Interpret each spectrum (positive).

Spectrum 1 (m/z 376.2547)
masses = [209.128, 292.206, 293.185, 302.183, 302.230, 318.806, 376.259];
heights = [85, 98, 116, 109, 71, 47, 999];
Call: C21H34N3O3+; most likely C21H33N3O3 as [M+H]+. No structure assigned. A better scan would help confirm this. Retention 23.9 min.
Peaks:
- 209.128: C11H17N2O2+
- 293.185: C16H25N2O3+ (C5H9N lost)
- 302.183: C17H24N3O2+ (C4H10O lost)
- 376.259: precursor
Structure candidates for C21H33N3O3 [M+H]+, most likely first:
- CC(C)(C)C(=O)Nc1cc(NC(=O)C(C)(C)C)cc(NC(=O)C(C)(C)C)c1, p=0.45
- N-[3,5-bis(2-methylbutanoylamino)phenyl]-2-methylbutanamide, CCC(C)C(=O)Nc1cc(NC(=O)C(C)CC)cc(NC(=O)C(C)CC)c1, p=0.08
- CC(C)(C)C(=O)Nc1ccc(NC(=O)C(C)(C)C)c(NC(=O)C(C)(C)C)c1, p=0.03
- other, p=0.44

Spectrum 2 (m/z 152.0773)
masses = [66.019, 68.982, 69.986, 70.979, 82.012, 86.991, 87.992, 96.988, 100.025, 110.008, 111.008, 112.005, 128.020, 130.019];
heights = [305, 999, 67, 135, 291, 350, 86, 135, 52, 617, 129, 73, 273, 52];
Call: Reads as magnesium adduct ion (MgC6H12N2O+). Retention 0.7 min.

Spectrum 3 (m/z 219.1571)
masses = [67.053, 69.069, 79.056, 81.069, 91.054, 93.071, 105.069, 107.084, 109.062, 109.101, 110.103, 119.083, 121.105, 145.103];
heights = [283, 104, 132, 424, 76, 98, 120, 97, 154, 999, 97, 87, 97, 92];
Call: C11H23O4+; most likely C11H22O4 as [M+H]+. No structure assigned. Retention 14.4 min.
Peaks:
- 67.053: C5H7+
- 69.069: C5H9+
- 81.069: C6H9+
- 91.054: C7H7+
- 93.071: C7H9+
- 105.069: C8H9+
- 107.084: C8H11+
- 109.101: C8H13+

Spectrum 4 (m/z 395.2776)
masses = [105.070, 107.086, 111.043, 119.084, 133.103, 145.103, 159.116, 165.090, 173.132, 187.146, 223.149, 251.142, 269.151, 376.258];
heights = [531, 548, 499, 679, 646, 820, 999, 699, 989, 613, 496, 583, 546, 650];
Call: Tentative composition C23H39O5+. Retention 22.3 min.
Peaks:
- 105.070: C8H9+
- 107.086: C8H11+
- 111.043: C6H7O2+
- 119.084: C9H11+
- 133.103: C10H13+
- 145.103: C11H13+
- 159.116: C12H15+
- 165.090: C10H13O2+
- 173.132: C13H17+
- 187.146: C14H19+

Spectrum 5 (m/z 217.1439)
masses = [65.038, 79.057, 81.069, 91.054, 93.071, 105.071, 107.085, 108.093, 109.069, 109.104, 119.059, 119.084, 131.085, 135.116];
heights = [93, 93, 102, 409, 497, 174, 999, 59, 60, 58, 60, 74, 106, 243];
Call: Tentative composition C11H21O4+. Retention 8.3 min.
Peaks:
- 65.038: C5H5+
- 81.069: C6H9+
- 91.054: C7H7+
- 93.071: C7H9+
- 105.071: C8H9+
- 107.085: C8H11+
- 119.084: C9H11+ (C2H10O4 lost)
- 131.085: C10H11+ (CH10O4 lost)
- 135.116: C10H15+ (CH6O4 lost)

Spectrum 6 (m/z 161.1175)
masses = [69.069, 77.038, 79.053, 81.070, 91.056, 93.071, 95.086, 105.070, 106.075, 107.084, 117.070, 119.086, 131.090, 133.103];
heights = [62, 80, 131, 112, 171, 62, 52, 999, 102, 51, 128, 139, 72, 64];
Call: Ion formula C8H17O3+; adduct and structure open. A better scan would help confirm this. Retention 12.7 min.

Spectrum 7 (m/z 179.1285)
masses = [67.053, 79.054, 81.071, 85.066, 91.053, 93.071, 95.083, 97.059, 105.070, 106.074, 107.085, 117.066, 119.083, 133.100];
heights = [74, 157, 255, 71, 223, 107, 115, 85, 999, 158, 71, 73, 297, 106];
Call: Tentative composition C8H19O4+. This ion alone may not settle the call. Retention 12.7 min.

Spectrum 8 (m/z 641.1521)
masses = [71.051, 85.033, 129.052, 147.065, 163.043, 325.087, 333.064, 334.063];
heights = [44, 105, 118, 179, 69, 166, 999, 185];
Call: Tentative composition C31H29O15+. Retention 5.8 min.
Peaks:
- 71.051: C4H7O+
- 147.065: C6H11O4+
- 325.087: C22H13O3+

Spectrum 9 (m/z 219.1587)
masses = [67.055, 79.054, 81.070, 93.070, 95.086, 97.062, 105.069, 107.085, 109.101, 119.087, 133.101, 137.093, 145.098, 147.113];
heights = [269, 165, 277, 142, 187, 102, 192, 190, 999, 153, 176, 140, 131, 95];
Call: C11H23O4+; most likely C11H22O4 as [M+H]+. No structure assigned. Retention 13.7 min.
Peaks:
- 67.055: C5H7+
- 79.054: C6H7+
- 81.070: C6H9+
- 93.070: C7H9+
- 95.086: C7H11+
- 105.069: C8H9+
- 107.085: C8H11+
- 109.101: C8H13+
- 119.087: C9H11+
- 133.101: C10H13+ (CH10O4 lost)

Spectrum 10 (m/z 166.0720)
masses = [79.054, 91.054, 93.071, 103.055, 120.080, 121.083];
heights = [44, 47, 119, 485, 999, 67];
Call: Tentative composition C6H8N5O+. The call may need more than this one scan. Much of the strong signal is not assigned to this ion. Retention 0.9 min.

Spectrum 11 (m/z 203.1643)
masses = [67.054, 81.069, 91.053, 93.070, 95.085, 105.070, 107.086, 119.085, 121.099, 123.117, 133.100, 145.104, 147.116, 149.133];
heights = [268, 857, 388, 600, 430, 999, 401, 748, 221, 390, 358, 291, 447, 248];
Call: Ion formula C11H23O3+; adduct and structure open. A better scan would help confirm this. Retention 11.1 min.
Peaks:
- 67.054: C5H7+
- 81.069: C6H9+
- 91.053: C7H7+
- 93.070: C7H9+
- 95.085: C7H11+
- 105.070: C8H9+ (C3H14O3 lost)
- 107.086: C8H11+ (C3H12O3 lost)
- 119.085: C9H11+ (C2H12O3 lost)
- 123.117: C9H15+ (C2H8O3 lost)
- 133.100: C10H13+ (CH10O3 lost)
- 149.133: C11H17+ (3 H2O lost)

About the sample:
Species: Eremophila latrobei
MS platform: micrOTOF-Q II
Preparation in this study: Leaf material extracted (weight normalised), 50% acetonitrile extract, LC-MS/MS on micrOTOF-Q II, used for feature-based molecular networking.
Setting: eremean
Phylogenetic clade: h10
Material: leaf extract
Title: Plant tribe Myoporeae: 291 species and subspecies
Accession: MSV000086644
